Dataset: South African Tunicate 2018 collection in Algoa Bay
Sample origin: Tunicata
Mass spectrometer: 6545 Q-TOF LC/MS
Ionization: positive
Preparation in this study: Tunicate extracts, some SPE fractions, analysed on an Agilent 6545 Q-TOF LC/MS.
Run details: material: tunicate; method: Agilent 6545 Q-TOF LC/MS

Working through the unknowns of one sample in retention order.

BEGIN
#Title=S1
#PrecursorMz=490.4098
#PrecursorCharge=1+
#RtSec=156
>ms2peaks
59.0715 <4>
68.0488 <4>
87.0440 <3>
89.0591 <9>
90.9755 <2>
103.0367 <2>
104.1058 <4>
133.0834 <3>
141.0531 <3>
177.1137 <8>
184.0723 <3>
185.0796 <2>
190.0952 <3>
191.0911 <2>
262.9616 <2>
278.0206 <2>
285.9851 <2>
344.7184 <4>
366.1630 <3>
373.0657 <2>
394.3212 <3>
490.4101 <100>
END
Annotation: Fragments with one fitting formula: 104.1058 C5H14NO+, 89.0591 C4H9O2+, 87.0440 C4H7O2+, 68.0488 C4H6N+. Possible markers: 104.1058 (choline), 89.0591 (polyethylene glycol unit).

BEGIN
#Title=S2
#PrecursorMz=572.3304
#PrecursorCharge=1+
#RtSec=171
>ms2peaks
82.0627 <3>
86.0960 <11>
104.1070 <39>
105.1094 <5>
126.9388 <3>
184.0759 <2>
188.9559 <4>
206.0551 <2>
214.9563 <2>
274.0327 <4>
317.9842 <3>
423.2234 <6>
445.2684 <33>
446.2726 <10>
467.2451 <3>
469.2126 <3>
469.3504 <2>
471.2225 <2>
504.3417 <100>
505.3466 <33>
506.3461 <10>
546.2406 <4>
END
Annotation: Fragments with one fitting formula: 104.1070 C5H14NO+, 86.0960 C5H12N+. Possible markers: 104.1070 (choline).

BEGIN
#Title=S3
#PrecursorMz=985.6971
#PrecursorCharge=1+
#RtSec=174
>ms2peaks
86.0963 <15> [C5H12N+]
104.1068 <83> [C5H14NO+]
105.1100 <6>
445.2697 <55>
446.2733 <12>
447.2768 <2>
496.3751 <3>
504.3429 <100>
505.3461 <29>
506.3492 <5>
END
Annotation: Tentative composition C48H104N2NaO12P2+. Likely class: Glycerophospholipids. (p = 0.84)

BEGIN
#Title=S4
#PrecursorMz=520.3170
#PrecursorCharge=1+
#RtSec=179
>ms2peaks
55.0549 <7> [C4H7+]
57.0700 <4>
58.0657 <4> [C3H8N+]
60.0809 <31> [C3H10N+]
67.0550 <3>
69.0707 <4>
70.0645 <3>
71.0727 <10>
83.0853 <7> [C6H11+]
85.0878 <4>
86.0967 <100> [C5H12N+]
98.9847 <7>
104.1064 <66> [C5H14NO+]
105.1093 <6>
124.9997 <52>
140.9871 <4>
166.0608 <6>
166.9666 <3>
184.0722 <13>
185.0757 <3>
222.9926 <4>
224.9771 <2>
END
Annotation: A weak lead: LPC O-16:0, C24H52NO6P, [M+K]+. Another ion of the same compound would help confirm this. (p = 0.64)

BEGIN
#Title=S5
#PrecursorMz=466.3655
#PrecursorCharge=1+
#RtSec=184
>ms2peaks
57.0710 <5>
58.0645 <3>
59.0730 <4>
60.0812 <6> [C3H10N+]
62.9817 <4>
69.0707 <5>
76.0212 <3>
80.0529 <3>
81.0687 <3>
85.0283 <4>
85.1021 <3>
95.0836 <3>
104.1059 <3>
109.0045 <14> [C2H6O3P+]
109.1004 <5> [C8H13+]
150.0673 <100>
151.0697 <4>
168.0782 <78> [C5H15NO3P+]
169.0465 <3>
169.0815 <4>
314.1544 <2>
448.3516 <3>
END
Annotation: Tentative composition C24H53NO5P+. (p = 0.89)

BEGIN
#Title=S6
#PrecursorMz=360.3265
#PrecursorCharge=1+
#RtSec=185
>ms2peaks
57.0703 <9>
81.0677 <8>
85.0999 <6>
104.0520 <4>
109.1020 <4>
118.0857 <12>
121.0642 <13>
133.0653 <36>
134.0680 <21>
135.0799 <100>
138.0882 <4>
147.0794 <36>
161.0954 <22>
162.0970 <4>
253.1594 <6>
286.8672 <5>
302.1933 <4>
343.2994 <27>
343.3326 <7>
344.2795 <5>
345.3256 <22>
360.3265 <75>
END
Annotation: Precursor loses NH3 to 343.2994. Fragments with one fitting formula: 118.0857 C5H12NO2+, 57.0703 C4H9+.

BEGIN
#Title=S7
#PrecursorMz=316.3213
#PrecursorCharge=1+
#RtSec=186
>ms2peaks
56.0504 <5>
57.0689 <13> [C4H9+]
58.0737 <6>
59.0476 <4>
74.0598 <100> [C3H8NO+]
75.0632 <4>
85.0998 <5>
99.1160 <5> [C7H15+]
109.1003 <6> [C8H13+]
157.1012 <4>
160.1186 <6>
187.1101 <6>
188.1149 <7>
189.1269 <9>
217.1547 <6>
253.1564 <4>
256.1819 <5>
260.0899 <4>
271.2068 <6>
280.2960 <5>
300.2089 <5>
316.3189 <5> [C19H42NO2+ (precursor)]
END
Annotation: C19H42NO2+; most likely C19H41NO2 as [M+H]+. No structure assigned. (p = 0.71).
Structure candidates, most likely first: 7% Methyl stearate, CCCCCCCCCCCCCCCCCC(=O)OC as [M+NH4]+ | 6% FA 19:0, CCCCCCCCCCCCCCCCCCC(=O)O as [M+NH4]+ | 5% 1-O-hexadecyl-2-amino-glycerol, CCCCCCCCCCCCCCCCOCC(N)CO as [M+H]+ | 4% 1,3-bis(2-ethylhexoxy)propan-2-amine, CCCCC(CC)COCC(N)COCC(CC)CCCC as [M+H]+ | 78% something else

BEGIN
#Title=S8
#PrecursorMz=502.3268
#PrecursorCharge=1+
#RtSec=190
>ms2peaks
57.0698 <4> [C4H9+]
60.0804 <3>
69.0697 <3>
71.0723 <9>
73.0654 <4>
79.0542 <5> [C6H7+]
81.0694 <4> [C6H9+]
86.0961 <76> [C5H12N+]
87.0415 <4>
87.1000 <5>
91.0543 <4>
104.1067 <100> [C5H14NO+]
105.1106 <4>
146.9812 <30> [C2H5NaO4P+]
147.9823 <4>
164.9449 <3>
239.0953 <3>
401.2518 <3>
402.7497 <3>
443.2574 <7>
445.2702 <27>
446.2690 <3>
END
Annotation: C24H50NNaO6P+; most likely C24H50NO6P as [M+Na]+. No structure assigned. (p = 0.93)

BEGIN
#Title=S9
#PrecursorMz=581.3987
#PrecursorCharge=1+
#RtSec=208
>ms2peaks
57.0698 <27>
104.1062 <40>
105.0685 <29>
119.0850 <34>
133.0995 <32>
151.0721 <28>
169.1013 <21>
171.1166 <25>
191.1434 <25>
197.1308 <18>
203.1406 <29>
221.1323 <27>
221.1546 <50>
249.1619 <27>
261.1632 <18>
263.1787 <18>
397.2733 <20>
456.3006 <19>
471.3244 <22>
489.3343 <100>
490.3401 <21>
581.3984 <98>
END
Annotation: Fragments with one fitting formula: 171.1166 C13H15+, 169.1013 C13H13+, 119.0850 C9H11+, 104.1062 C5H14NO+, 57.0698 C4H9+. Possible markers: 104.1062 (choline).

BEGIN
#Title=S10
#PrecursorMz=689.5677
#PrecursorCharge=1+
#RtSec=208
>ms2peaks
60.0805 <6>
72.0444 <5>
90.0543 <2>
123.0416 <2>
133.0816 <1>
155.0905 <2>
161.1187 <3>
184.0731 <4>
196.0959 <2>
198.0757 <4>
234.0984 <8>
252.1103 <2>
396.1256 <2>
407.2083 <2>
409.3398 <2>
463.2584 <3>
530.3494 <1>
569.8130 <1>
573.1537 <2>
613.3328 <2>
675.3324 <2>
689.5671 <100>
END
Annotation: Fragments with one fitting formula: 90.0543 C3H8NO2+, 72.0444 C3H6NO+, 60.0805 C3H10N+.

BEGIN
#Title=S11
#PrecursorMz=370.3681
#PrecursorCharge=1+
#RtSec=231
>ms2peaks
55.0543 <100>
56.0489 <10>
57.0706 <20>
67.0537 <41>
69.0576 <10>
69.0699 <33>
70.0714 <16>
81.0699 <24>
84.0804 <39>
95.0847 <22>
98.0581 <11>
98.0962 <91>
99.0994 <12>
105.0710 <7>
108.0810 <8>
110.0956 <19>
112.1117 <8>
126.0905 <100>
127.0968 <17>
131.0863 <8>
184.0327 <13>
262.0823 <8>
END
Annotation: Candidate ion formulas, none certain: C23H48NO2+, score 0.79. If right, neutral C23H47NO2, [M+H]+. Under C23H48NO2+: main product ions: 126.0905 C7H12NO+, 112.1117 C7H14N+, 110.0956 C7H12N+, 108.0810 C7H10N+, 98.0962 C6H12N+, 95.0847 C7H11+, 84.0804 C5H10N+, 81.0699 C6H9+, 69.0699 C5H9+, 67.0537 C5H7+, 57.0706 C4H9+, 56.0489 C3H6N+, 55.0543 C4H7+.

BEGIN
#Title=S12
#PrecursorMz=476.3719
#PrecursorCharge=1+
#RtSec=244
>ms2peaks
85.0285 <1>
89.0592 <2>
107.0096 <12> [C4H4NaO2+]
108.0129 <4>
139.0732 <1>
145.1049 <2>
150.0656 <1>
234.8878 <1>
333.2768 <1>
417.2970 <100> [C24H42NaO4+]
418.3013 <33>
419.3037 <7>
476.3680 <3> [C27H51NNaO4+ (precursor)]
END
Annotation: A weak lead: CAR 20:1, C27H51NO4, [M+Na]+. Another ion of the same compound would help confirm this. (p = 0.58)

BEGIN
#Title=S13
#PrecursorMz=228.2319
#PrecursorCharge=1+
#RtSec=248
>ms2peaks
55.0535 <4> [C4H7+]
57.0704 <42> [C4H9+]
69.0675 <2>
71.0862 <11> [C5H11+]
74.0588 <9> [C3H8NO+]
83.0855 <3> [C6H11+]
86.0965 <6> [C5H12N+]
88.0750 <24> [C4H10NO+]
100.0744 <3> [C5H10NO+]
102.0903 <14> [C5H12NO+]
116.1059 <5> [C6H14NO+]
117.1128 <2>
121.0765 <7>
136.1145 <2>
141.9198 <7>
148.0848 <5>
149.0678 <3>
153.0694 <3>
153.1248 <4>
189.1126 <8>
201.0258 <2>
228.2317 <100> [C14H30NO+ (precursor)]
END
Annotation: Likely Tetradecanamide, CCCCCCCCCCCCCC(N)=O or a close isomer (C14H29NO, [M+H]+). Likely class: Fatty Acyls. (p = 0.88).
Structure candidates for C14H29NO [M+H]+, most likely first: 88% Tetradecanamide, CCCCCCCCCCCCCC(N)=O | 12% something else

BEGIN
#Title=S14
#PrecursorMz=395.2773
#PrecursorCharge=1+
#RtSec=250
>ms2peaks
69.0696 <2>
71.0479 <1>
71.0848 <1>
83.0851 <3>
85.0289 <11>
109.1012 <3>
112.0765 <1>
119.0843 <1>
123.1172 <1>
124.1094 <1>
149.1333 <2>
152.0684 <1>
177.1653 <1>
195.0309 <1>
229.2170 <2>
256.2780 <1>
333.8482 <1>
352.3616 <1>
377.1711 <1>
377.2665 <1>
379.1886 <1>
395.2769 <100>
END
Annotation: Fragments with one fitting formula: 123.1172 C9H15+, 119.0843 C9H11+, 109.1012 C8H13+, 85.0289 C4H5O2+, 83.0851 C6H11+, 71.0848 C5H11+, 69.0696 C5H9+.

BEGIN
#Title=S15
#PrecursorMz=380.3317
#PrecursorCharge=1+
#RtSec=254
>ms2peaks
67.0542 <3> [C5H7+]
71.0863 <3>
77.0378 <3> [C6H5+]
85.0267 <3>
183.1052 <5>
197.1194 <36> [C14H15N+•]
198.1221 <10>
199.1241 <4>
208.1109 <4>
210.1283 <19>
211.1352 <27> [C15H17N+•]
222.1270 <3>
224.1428 <36> [C16H18N+]
225.1502 <4>
238.1578 <14> [C17H20N+]
266.1898 <32> [C19H24N+]
267.1961 <3>
280.2056 <64> [C20H26N+]
281.2084 <16>
294.2244 <11>
308.2334 <3>
380.3313 <100> [C27H42N+ (precursor)]
END
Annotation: Tentative composition C27H42N+. (p = 0.65)
